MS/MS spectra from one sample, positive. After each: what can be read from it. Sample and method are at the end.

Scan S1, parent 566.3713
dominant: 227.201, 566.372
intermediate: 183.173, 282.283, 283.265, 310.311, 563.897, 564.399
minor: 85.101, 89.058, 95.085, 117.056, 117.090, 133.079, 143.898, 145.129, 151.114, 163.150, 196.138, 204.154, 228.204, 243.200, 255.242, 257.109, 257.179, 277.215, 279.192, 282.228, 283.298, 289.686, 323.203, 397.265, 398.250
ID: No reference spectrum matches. No formula scored well. By mass alone: 95.085 C7H11+, 85.101 C6H13+. It comes off at 518 s.

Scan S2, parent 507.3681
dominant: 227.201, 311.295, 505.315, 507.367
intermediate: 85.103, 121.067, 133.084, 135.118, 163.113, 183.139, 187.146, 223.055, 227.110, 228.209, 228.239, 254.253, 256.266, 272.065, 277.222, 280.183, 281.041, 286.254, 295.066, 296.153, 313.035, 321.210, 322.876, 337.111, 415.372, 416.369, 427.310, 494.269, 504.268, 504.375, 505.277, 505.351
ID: Best ion formula, uncertain: C30H51O6+. It comes off at 525 s.

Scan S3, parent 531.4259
dominant: 171.137 [C10H19O2+], 199.169 [C12H23O2+], 227.201 [C14H27O2+], 255.232 [C16H31O2+]
intermediate: 200.172, 228.206, 256.236
minor: 95.085, 172.147, 283.264, 284.268, 311.300
ID: Best ion formula, uncertain: C30H59O7+. (p = 0.59). It comes off at 526 s.
Ranked candidates for C30H58O7 [M+H]+: CCCCCCCCCCCC(=O)OCCOCCOCCOCCOC(=O)CCCCCCCCC (0.48) | not listed (0.52)

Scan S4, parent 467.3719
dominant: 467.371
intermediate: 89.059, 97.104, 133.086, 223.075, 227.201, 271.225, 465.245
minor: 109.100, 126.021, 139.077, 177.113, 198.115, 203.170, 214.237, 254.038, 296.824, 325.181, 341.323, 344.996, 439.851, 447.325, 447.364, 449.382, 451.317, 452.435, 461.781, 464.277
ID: Best ion formula, uncertain: C26H52NaO5+. This ion alone may not settle the call. It comes off at 523 s.

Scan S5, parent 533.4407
dominant: 339.326 [C22H43O2+], 340.328
intermediate: 227.203, 531.355
minor: 99.079, 117.093, 118.092, 123.115, 175.132, 215.143, 228.206, 233.175 [C12H25O4+], 255.240, 281.296, 282.272, 531.402
ID: C30H61O7+; most likely C30H60O7 as [M+H]+. No structure assigned. A better scan would help confirm this. (p = 0.92). It comes off at 520 s.
Ranked candidates for C30H60O7 [M+H]+: CCCCCCCCCCCCCCCCCCCC(=O)OCCOCCOCCOCCOCCO (in silico) (0.18) | not listed (0.82)

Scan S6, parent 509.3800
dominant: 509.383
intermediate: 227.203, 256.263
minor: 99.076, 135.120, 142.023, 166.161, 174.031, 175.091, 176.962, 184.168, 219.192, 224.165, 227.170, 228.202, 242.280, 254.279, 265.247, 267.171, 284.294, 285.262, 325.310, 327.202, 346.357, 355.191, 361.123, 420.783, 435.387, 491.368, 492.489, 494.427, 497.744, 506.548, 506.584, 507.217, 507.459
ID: Best ion formula, uncertain: C28H54NaO6+. This ion alone may not settle the call. It comes off at 530 s.

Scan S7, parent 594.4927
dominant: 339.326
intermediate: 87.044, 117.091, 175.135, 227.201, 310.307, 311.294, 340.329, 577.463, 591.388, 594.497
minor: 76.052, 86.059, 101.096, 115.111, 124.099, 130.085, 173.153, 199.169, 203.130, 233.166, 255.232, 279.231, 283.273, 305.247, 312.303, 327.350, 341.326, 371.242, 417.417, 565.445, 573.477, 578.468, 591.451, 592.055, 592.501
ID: C32H68NO8+; most likely C32H64O8 as [M+NH4]+. No structure assigned. Much of the strong signal is not assigned to this ion. It comes off at 519 s.

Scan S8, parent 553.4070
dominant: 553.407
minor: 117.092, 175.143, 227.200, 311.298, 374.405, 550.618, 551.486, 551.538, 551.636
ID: Best ion formula, uncertain: C30H58NaO7+. This ion alone may not settle the call. It comes off at 525 s.

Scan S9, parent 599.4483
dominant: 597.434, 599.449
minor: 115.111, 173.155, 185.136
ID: Best ion formula, uncertain: C32H64NaO8+. This ion alone may not settle the call. It comes off at 520 s.

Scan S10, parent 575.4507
dominant: 171.138 [C10H19O2+], 199.170 [C12H23O2+], 227.201 [C14H27O2+], 255.231 [C16H31O2+]
intermediate: 172.143, 200.172, 228.204, 256.236
minor: 557.459, 559.473
ID: Best ion formula, uncertain: C32H63O8+. (p = 0.64). It comes off at 524 s.
Ranked candidates for C32H62O8 [M+H]+: CCCCCCCCCCCCCC(=O)OCCOCCOCCOCCOCCOC(=O)CCCCCCC (in silico) (0.16) | not listed (0.84)

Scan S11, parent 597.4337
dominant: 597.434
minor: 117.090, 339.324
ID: Composition C32H62NaO8+; not identified further. This ion alone may not settle the call. It comes off at 521 s.

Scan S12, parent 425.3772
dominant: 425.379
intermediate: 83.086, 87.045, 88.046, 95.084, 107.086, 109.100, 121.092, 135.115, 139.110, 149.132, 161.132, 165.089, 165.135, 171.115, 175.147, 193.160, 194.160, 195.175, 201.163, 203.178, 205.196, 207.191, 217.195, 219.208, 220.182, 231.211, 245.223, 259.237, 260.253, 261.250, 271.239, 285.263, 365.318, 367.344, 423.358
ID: Best ion formula, uncertain: C30H49O+. It comes off at 529 s.

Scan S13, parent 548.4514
dominant: 117.090 [C6H13O2+], 171.139 [C10H19O2+], 175.132 [C9H19O3+], 199.171, 227.201 [C14H27O2+], 233.176, 255.230
intermediate: 81.070 [C6H9+], 99.082, 101.091, 108.068, 108.085, 115.072, 118.094, 123.115, 141.094, 157.133, 176.137, 200.144, 200.173, 204.151, 221.138, 228.203, 231.157, 234.186 [C15H24NO+], 256.235, 282.278 [C18H36NO+], 291.211 [C22H27+], 303.213, 311.297, 312.294, 327.211, 531.427 [C30H59O7+ (NH3 lost)], 546.349, 548.451 [precursor]
minor: 368.336
ID: Best ion formula, uncertain: C30H62NO7+. A better scan would help confirm this. (p = 0.81). It comes off at 527 s.

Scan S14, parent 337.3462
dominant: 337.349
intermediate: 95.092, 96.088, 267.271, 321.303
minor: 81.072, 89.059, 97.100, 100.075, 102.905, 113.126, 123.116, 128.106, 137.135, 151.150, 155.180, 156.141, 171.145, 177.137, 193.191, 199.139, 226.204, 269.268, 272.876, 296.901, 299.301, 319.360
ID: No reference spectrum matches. No formula scored well. By mass alone: 123.116 C9H15+, 100.075 C5H10NO+, 89.059 C4H9O2+. Often a marker: 89.059 (polyethylene glycol unit); isomers are possible. It comes off at 520 s.

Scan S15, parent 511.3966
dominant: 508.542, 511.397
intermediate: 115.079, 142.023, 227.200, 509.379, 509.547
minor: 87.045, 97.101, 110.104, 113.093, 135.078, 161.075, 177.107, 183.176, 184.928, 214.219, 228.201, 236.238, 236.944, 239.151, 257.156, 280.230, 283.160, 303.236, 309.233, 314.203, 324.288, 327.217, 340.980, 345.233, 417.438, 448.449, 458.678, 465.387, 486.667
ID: Best ion formula, uncertain: C28H56NaO6+. It comes off at 522 s.

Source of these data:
Organism: Homo sapiens
Mass spectrometer: maXis
Study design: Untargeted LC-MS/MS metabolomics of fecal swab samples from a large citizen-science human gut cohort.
Material: feces
Clinical group: healthy
Extract: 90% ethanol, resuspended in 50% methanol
Project: AmericanGut3K dataset
